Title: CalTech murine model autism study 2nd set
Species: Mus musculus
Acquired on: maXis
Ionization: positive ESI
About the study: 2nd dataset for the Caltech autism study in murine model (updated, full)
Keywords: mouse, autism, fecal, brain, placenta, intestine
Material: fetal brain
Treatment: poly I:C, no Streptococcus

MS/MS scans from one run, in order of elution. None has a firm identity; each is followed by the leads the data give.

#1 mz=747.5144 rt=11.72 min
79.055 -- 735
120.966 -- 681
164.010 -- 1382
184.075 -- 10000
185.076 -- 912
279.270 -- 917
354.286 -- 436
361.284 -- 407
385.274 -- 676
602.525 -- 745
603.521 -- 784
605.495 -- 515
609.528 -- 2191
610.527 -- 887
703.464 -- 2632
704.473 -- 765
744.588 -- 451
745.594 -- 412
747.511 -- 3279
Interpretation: Tentative composition C41H74NNaO7P+. The selected precursor is its M+1 isotope peak. Estimated probability 0.56.

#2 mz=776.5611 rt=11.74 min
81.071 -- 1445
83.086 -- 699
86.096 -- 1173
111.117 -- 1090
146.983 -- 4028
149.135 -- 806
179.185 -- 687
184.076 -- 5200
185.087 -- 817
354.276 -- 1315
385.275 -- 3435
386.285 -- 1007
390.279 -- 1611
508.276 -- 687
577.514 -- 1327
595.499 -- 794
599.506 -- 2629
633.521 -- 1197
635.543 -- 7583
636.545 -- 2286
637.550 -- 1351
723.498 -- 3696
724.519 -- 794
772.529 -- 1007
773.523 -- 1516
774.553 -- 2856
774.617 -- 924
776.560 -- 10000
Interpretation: Tentative composition C45H79NO7P+. Likely class: Glycerophospholipids. Estimated probability 0.71.

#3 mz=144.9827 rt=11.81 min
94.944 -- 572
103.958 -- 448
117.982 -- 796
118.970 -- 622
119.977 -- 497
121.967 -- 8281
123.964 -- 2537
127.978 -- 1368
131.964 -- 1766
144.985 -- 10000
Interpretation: Likely inorganic or metal-containing ion. Estimated probability 0.80.

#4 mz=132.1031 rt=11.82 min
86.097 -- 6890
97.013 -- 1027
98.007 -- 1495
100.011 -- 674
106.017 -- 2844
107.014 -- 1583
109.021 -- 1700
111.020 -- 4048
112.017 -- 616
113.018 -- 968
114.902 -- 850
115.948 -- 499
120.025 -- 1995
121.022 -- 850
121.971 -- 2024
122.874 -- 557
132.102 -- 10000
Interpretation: Tentative composition C6H14NO2+.

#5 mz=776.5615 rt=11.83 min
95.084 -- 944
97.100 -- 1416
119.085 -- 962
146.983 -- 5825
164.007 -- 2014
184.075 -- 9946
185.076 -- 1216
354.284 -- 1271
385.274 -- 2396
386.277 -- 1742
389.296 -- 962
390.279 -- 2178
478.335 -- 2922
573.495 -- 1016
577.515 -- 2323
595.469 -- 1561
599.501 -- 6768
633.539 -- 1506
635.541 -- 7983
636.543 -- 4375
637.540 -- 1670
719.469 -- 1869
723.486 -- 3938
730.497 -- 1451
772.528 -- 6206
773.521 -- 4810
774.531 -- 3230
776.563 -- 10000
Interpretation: Tentative composition C45H79NO7P+. Likely class: Glycerophospholipids. Estimated probability 0.58.

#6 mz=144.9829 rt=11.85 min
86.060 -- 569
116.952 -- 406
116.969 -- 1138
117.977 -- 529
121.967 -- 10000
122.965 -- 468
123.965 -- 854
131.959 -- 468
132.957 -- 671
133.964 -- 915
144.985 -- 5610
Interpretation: Likely inorganic or metal-containing ion. Estimated probability 0.80.

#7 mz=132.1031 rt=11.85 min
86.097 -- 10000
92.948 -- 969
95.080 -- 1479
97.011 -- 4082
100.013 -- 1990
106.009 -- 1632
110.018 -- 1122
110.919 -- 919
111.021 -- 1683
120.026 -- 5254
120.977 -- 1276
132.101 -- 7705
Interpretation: Losses from the precursor: CH2O2 to 86.097. Small ions: 86.097 C5H12N+. Possible markers: 86.097 (leucine or isoleucine immonium).

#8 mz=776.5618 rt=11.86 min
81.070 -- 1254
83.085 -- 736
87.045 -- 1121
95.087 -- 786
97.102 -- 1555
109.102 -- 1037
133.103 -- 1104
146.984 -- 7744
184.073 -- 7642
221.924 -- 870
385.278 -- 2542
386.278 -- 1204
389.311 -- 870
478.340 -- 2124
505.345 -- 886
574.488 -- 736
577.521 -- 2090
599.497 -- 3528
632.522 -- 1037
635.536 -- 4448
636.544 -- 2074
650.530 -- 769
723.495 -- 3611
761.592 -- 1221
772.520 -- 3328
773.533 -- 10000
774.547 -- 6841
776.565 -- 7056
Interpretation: Tentative composition C45H79NO7P+. This scan alone may not settle the call. Estimated probability 0.79.

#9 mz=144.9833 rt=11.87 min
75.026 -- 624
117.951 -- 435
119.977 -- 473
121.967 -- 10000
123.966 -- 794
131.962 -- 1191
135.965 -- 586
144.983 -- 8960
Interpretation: Likely inorganic or metal-containing ion. Estimated probability 0.80.

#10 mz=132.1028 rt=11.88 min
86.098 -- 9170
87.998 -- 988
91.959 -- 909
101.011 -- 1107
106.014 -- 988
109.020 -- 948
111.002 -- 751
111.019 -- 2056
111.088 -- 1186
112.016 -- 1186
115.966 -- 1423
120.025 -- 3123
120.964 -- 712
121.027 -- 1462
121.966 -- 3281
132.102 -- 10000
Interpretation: [M+H]+ of C6H13NO2; a weak lead is Leucine, CC(C)CC(N)C(=O)O or something close to it.

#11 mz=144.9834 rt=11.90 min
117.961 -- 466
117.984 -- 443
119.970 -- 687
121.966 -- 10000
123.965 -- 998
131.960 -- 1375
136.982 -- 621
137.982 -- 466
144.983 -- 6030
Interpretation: Likely inorganic or metal-containing ion. Estimated probability 0.80.

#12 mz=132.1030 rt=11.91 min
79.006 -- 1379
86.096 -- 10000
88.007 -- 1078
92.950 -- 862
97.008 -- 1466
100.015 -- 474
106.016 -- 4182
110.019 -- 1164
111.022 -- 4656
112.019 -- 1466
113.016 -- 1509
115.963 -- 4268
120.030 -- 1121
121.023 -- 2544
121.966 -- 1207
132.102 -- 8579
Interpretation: [M+H]+ of C6H13NO2; a weak lead is Leucine, CC(C)CC(N)C(=O)O or something close to it. Much of the strong signal is not assigned to this ion.

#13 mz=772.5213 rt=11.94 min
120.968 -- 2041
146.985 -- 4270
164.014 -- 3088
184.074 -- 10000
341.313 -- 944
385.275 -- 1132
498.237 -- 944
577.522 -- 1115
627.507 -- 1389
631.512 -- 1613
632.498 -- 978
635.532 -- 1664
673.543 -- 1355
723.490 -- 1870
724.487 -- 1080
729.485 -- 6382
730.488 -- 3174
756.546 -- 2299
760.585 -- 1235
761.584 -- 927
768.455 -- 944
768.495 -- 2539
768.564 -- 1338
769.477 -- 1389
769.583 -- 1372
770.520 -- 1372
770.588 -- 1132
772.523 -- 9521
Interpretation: Tentative composition C43H76NNaO7P+. Another ion of the same compound would help confirm this. Estimated probability 0.78.

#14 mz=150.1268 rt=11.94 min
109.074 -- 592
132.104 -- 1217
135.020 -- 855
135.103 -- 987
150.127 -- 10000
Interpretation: Composition C10H16N+; not identified further. This scan alone may not settle the call.

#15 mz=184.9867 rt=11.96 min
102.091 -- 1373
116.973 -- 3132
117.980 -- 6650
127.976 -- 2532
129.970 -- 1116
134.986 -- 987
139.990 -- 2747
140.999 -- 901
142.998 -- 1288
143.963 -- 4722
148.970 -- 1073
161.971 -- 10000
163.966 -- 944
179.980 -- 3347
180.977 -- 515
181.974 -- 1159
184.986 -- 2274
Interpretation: Likely inorganic or metal-containing ion. Estimated probability 0.80.

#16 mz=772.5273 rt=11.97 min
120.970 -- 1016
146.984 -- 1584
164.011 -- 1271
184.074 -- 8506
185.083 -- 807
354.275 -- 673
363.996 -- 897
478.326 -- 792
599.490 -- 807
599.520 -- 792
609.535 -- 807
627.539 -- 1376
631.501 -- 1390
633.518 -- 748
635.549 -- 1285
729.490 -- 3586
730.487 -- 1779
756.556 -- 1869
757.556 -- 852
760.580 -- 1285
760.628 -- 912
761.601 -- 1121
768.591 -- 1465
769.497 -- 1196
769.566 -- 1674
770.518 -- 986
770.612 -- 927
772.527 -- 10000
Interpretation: Losses from the precursor: C3H6 to 730.487.

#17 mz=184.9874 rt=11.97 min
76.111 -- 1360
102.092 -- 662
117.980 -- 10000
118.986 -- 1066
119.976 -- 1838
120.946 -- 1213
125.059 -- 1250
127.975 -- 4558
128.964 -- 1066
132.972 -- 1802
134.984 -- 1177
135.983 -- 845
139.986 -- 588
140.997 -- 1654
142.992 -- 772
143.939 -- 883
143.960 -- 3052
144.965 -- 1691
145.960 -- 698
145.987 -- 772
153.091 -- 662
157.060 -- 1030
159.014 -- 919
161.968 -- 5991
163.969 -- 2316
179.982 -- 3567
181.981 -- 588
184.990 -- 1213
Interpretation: Likely inorganic or metal-containing ion. Estimated probability 0.80.

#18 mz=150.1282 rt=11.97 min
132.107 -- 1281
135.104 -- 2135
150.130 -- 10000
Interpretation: Composition C10H16N+; not identified further. This scan alone may not settle the call. Estimated probability 0.95.

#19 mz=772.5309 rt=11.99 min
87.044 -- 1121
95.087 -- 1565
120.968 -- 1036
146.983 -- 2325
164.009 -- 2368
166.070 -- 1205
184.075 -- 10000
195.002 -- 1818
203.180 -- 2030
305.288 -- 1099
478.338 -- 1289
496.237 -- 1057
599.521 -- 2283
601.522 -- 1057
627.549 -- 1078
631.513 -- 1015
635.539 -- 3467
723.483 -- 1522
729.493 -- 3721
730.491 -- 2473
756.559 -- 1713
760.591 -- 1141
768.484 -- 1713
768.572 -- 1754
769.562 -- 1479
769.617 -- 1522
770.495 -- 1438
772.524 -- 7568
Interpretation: Tentative composition C43H76NNaO7P+. Another ion of the same compound would help confirm this. Estimated probability 0.54.
